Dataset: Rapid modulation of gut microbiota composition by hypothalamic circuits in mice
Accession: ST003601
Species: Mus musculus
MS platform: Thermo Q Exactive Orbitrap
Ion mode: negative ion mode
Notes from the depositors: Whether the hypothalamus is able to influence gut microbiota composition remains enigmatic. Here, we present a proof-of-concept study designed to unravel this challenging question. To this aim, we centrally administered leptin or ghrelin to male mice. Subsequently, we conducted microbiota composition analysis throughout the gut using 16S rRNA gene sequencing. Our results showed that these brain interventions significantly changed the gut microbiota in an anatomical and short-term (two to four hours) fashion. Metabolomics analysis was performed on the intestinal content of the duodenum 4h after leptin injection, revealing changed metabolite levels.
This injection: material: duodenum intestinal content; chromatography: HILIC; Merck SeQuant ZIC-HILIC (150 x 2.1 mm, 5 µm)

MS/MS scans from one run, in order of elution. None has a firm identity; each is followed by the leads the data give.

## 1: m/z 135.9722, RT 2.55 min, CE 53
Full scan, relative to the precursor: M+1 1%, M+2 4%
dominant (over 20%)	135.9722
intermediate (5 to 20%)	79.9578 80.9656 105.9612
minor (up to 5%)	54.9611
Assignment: Likely inorganic or metal-containing ion. A better scan would help confirm this.

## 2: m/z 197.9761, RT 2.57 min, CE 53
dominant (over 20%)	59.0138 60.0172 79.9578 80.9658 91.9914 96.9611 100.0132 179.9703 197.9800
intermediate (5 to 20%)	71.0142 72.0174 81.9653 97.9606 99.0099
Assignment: No confident match or formula. The spectrum may be mixed.

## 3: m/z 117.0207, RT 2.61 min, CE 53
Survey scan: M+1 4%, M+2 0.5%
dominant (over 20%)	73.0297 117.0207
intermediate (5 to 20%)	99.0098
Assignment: Losses from the precursor: CO2 to 73.0297. By mass alone: 73.0297 C3H5O2-.

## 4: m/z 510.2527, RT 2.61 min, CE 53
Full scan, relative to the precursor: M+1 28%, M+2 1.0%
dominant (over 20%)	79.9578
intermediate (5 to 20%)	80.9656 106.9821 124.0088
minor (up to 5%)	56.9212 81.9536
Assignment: Ion formula probably C26H40NO7S-.
Peak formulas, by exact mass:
  80.9656 HO3S-

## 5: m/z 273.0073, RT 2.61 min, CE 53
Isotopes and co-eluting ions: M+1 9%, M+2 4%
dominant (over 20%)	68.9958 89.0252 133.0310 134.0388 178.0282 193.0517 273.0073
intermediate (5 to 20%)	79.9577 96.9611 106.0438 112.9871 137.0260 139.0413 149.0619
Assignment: Ion formula C10H9O7S-; adduct and structure open. A better scan would help confirm this.

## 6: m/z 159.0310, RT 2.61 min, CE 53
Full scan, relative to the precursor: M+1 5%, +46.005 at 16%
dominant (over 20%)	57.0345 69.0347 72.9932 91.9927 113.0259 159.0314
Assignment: Losses from the precursor: CH2O2 to 113.0259. By mass alone: 72.9932 C2HO3-, 69.0347 C4H5O-, 57.0345 C3H5O-.

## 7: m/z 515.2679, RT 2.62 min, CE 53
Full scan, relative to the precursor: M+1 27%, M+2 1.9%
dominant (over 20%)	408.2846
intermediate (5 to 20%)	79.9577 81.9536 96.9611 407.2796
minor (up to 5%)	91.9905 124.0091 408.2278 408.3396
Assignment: Ion formula probably C26H43O8S-. A better scan would help confirm this.

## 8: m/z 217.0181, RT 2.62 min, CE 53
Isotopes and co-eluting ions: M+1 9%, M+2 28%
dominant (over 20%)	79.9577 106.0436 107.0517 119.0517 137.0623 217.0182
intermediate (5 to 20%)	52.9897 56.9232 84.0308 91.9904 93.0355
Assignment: C8H9O5S-; most likely C8H10O5S as [M-H]-. No structure assigned.

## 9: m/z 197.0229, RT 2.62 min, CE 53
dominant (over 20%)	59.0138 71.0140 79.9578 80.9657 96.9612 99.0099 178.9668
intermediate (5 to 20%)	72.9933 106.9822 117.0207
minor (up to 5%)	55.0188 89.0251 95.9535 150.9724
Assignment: By mass alone: 72.9933 C2HO3-, 71.0140 C3H3O2-, 59.0138 C2H3O2-. The spectrum may be mixed.

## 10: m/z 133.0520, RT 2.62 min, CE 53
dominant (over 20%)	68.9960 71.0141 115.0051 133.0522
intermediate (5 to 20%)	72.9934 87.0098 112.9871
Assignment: By mass alone: 72.9934 C2HO3-, 71.0141 C3H3O2-. The spectrum may be mixed.

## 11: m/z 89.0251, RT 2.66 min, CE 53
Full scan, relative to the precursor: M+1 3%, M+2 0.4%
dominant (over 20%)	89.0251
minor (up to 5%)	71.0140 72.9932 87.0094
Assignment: C3H5O3-; most likely C3H6O3 as [M-H]-. No structure assigned.
Candidates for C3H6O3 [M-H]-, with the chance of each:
  Lactic acid, CC(O)C(=O)O (0.24)
  1,1-dihydroxypropan-2-one, CC(=O)C(O)O (0.08)
  Dihydroxyacetone, O=C(CO)CO (0.06)
  prop-2-ene-1,1,2-triol, C=C(O)C(O)O (0.05)
  3,3-dihydroxypropanal, O=CCC(O)O (0.04)
  other (0.53)
Peak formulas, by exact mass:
  89.0251 C3H5O3- precursor
  72.9932 C2HO3- loss of CH4
  71.0140 C3H3O2- loss of H2O

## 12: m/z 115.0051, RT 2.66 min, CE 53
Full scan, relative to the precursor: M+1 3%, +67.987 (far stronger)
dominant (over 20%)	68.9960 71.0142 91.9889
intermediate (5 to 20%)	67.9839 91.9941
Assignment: Losses from the precursor: CO2 to 71.0142. By mass alone: 71.0142 C3H3O2-.

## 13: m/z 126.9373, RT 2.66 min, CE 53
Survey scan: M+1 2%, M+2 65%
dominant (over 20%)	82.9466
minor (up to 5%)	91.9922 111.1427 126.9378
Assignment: Likely inorganic or metal-containing ion. A better scan would help confirm this.

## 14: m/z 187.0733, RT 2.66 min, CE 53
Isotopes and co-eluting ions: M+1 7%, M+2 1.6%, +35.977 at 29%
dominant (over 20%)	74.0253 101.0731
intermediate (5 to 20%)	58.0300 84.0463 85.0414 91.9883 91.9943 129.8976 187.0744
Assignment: Losses from the precursor: C3H2O3 to 101.0731, C5H7NO3 to 58.0300. By mass alone: 74.0253 C2H4NO2-, 58.0300 C2H4NO-. Commonly read as 74.0253 (glycinate), though other structures fit.

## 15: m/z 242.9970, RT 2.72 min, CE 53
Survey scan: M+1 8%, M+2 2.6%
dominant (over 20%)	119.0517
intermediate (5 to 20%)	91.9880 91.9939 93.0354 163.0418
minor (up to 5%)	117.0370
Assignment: C9H7O6S-; most likely C9H8O6S as [M-H]-. No structure assigned.

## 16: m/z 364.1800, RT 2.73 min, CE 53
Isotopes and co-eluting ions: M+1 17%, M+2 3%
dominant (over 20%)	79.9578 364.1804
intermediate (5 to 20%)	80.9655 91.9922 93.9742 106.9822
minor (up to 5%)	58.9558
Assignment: Ion formula probably C16H30NO6S-.
Candidates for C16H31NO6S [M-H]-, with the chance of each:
  O=C(O)CCCCCCCCCCCCC(=O)NCCS(=O)(=O)O (in silico) (0.10)
  other (0.90)
Peak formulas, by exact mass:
  364.1804 C16H30NO6S- precursor
  80.9655 HO3S-

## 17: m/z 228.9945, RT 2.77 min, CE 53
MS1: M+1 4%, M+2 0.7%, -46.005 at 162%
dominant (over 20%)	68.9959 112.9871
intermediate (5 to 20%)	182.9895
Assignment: Ion formula probably C4H3F6O4-.
Peak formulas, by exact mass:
  182.9895 C3HF6O2- loss of CH2O2
  68.9959 CF3- loss of C3H3F3O4

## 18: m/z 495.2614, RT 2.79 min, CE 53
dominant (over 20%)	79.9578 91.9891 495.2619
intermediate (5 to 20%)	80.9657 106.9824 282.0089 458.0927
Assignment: C26H40NO6S-; most likely C26H41NO6S as [M-H]-. No structure assigned. Likely class: Steroids and steroid derivatives. The selected precursor is its M+1 isotope peak.

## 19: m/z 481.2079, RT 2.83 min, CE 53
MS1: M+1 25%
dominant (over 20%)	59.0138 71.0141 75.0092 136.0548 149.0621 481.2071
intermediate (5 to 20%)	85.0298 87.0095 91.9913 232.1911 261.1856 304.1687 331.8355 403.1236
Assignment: C24H33O10-; most likely C24H34O10 as [M-H]-. No structure assigned.

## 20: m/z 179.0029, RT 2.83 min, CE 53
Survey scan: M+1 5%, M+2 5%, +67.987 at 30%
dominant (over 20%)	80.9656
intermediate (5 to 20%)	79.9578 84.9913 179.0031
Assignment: Likely inorganic or metal-containing ion.

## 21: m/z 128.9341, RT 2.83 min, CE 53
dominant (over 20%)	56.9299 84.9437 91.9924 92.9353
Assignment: Likely inorganic or metal-containing ion. The spectrum may be mixed.

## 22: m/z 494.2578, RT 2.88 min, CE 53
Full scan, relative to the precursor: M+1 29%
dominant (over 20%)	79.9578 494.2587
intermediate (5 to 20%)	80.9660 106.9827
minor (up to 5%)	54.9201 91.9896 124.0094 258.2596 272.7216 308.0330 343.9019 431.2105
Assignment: Ion formula probably C26H40NO6S-. This ion alone may not settle the call.
Peak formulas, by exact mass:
  494.2587 C26H40NO6S- precursor
  80.9660 HO3S-

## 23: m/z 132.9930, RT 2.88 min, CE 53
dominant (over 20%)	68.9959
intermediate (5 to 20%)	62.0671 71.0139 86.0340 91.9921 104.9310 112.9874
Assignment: By mass alone: 71.0139 C3H3O2-. The spectrum may be mixed.

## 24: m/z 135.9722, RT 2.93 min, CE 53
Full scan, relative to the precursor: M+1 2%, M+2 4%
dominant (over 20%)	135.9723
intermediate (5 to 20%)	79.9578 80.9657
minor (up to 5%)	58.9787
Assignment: Likely inorganic or metal-containing ion. A better scan would help confirm this.

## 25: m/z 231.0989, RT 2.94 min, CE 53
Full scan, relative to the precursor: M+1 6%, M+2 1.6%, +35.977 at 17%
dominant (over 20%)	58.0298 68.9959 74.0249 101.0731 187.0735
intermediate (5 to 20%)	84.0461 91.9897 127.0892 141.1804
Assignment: C9H15N2O5-; most likely C9H16N2O5 as [M-H]-. No structure assigned.
Candidates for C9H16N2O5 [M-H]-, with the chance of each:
  2-[[(2S)-2-acetamidopropanoyl]amino]-3-hydroxybutanoic acid, CC(=O)NC(C)C(=O)NC(C(=O)O)C(C)O (in silico) (0.20)
  other (0.80)
Peak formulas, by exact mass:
  187.0735 C7H11N2O4- loss of C2H4O
  101.0731 C4H9N2O- loss of C5H6O4
  84.0461 C4H6NO- loss of C5H9NO4
  74.0249 C2H4NO2- loss of C7H11NO3
  58.0298 C2H4NO- loss of C7H11NO4

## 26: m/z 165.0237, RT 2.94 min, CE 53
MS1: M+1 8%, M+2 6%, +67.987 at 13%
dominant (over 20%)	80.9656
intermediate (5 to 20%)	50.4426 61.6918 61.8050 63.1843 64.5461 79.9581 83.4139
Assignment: C5H9O4S-; most likely C5H10O4S as [M-H]-. No structure assigned.
Peak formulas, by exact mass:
  80.9656 HO3S- loss of C5H8O

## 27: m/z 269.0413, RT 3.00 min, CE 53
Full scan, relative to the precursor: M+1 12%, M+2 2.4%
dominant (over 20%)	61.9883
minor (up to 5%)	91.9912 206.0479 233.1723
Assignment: Ion formula probably C10H9N2O7-.

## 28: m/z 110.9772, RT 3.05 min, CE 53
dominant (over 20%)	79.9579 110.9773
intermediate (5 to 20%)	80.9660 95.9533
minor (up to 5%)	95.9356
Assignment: Likely inorganic or metal-containing ion.

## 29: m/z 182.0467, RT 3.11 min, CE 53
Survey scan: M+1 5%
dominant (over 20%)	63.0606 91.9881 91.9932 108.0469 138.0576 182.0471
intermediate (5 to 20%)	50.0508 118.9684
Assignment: Losses from the precursor: CO2 to 138.0576, C2H2O3 to 108.0469.
